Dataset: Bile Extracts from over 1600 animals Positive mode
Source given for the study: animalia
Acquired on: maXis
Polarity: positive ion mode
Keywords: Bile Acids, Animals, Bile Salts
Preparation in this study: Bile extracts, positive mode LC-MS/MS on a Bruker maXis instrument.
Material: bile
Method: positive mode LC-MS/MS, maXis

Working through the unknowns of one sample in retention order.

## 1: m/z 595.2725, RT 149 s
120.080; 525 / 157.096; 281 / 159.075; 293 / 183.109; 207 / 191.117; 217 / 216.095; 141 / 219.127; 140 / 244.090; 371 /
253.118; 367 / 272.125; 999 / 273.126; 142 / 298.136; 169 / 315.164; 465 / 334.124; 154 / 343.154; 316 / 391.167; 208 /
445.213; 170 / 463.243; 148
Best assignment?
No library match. Formula: undetermined. Small ions: 159.075 C6H11N2O3+, 120.080 C8H10N+.

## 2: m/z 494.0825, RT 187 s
136.077; 44 / 198.025; 47 [C4H8NO8+] / 296.071; 45 / 315.090; 40 / 317.986; 48 / 318.052; 999 [C12H13N3NaO4S+] / 319.053; 195 / 494.085; 115 [C18H21N3NaO10S+ precursor]
What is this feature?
Likely formula C18H21N3O10S ([M+Na]+, ion C18H21N3NaO10S+). Another ion of the same compound would help confirm this.

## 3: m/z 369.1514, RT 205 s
110.064; 93 / 120.076; 87 / 135.076; 58 / 154.052; 75 / 159.056; 60 / 162.997; 98 / 193.120; 999 [C10H18NaO2+] / 194.123; 127 /
199.018; 233 / 213.083; 62 / 217.027; 71 / 217.071; 63 [C9H13O6+] / 235.132; 91 [C14H19O3+] / 239.063; 66 / 259.120; 63 / 308.024; 58 /
336.155; 60 / 369.151; 502 [C16H26NaO8+ precursor]
What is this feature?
Ion formula probably C16H26NaO8+.

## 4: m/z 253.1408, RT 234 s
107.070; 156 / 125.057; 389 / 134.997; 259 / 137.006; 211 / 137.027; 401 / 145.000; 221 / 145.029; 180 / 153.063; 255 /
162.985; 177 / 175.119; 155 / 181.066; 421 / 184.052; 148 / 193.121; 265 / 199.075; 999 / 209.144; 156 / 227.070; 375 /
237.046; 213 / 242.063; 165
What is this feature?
Ion formula probably C14H21O4+. A better scan would help confirm this. Some main peaks are unassigned, so the spectrum may be mixed.

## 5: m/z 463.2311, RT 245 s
101.023; 253 [C4H5O3+] / 121.063; 356 / 135.081; 267 [C9H11O+] / 143.033; 357 [C6H7O4+] / 147.080; 826 [C10H11O+] / 153.017; 623 [C7H5O4+] / 161.060; 488 [C10H9O2+] / 171.080; 758 [C12H11O+] /
173.097; 412 / 197.095; 143 [C14H13O+] / 199.112; 189 [C14H15O+] / 223.112; 178 [C16H15O+] / 249.129; 164 / 267.173; 204 [C19H23O+] / 287.089; 999 [C16H15O5+] / 288.094; 159 /
291.173; 733 / 292.178; 147
Which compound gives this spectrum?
Likely formula C25H34O8 ([M+H]+, ion C25H35O8+). Likely class: Steroids and steroid derivatives.
Chance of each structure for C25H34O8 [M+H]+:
- CC12C=CC(=O)C=C1CCC1C2C(O)CC2(C)C1CCC2(O)C(O)COC(=O)CCC(=O)O (in silico), p=18%
- CC1CC2C(C(O)CC3(C)C2CCC3(O)C(=O)COOCCC(=O)O)C2(C)C=CC(=O)C=C12, p=3%
- other, p=79%

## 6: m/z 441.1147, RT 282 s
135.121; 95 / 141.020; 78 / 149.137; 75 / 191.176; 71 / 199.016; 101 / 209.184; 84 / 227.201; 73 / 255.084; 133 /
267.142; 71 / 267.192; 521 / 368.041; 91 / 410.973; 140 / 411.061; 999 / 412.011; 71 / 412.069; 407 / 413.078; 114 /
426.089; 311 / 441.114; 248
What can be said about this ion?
Ion formula probably C21H22NaO9+. Some main peaks are unassigned, so the spectrum may be mixed.

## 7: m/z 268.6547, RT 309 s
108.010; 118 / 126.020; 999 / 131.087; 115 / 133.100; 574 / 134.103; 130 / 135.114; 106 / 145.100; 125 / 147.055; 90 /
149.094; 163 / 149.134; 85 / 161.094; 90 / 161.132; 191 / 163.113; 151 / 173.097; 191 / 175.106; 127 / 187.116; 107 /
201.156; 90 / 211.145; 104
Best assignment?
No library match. Formula: undetermined.

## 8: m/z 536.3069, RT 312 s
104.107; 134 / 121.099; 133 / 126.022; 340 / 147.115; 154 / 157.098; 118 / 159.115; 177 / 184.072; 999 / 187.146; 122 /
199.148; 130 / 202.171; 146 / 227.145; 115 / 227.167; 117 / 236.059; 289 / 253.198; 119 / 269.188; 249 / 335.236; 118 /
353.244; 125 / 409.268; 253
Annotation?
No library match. Formula: undetermined. Small ions: 104.107 C5H14NO+.

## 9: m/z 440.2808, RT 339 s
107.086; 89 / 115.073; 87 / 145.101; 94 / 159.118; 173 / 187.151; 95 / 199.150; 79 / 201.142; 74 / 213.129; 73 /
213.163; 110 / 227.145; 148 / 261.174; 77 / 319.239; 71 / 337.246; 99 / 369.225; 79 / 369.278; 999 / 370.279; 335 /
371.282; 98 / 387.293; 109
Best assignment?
Ion formula probably C24H42NO4S+. Some main peaks are unassigned, so the spectrum may be mixed.

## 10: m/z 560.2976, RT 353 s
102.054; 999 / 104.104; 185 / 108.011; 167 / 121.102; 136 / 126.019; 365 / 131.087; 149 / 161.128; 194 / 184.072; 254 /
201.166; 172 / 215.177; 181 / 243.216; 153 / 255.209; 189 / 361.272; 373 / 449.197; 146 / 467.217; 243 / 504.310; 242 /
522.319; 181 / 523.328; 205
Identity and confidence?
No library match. Formula: undetermined. Small ions: 121.102 C9H13+, 102.054 C4H8NO2+.
